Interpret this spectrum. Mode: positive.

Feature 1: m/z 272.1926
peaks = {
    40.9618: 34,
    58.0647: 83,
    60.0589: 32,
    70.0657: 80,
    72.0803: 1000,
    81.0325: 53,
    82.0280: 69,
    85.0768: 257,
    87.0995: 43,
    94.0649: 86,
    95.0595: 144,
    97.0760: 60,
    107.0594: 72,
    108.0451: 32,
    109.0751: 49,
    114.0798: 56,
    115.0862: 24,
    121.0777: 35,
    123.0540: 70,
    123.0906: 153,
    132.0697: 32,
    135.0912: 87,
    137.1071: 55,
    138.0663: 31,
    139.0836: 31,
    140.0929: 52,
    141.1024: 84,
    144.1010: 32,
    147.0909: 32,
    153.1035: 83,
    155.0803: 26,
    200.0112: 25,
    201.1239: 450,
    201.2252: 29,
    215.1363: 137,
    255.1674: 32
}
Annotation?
Fragments with one fitting formula: 85.0768 C4H9N2+, 72.0803 C4H10N+, 70.0657 C4H8N+, 58.0647 C3H8N+. No formula scored well. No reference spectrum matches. tR 61 s.

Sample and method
Organism or sample type: Penicillium atrosanguineum
MS platform: 6545 Q-TOF LC/MS
Preparation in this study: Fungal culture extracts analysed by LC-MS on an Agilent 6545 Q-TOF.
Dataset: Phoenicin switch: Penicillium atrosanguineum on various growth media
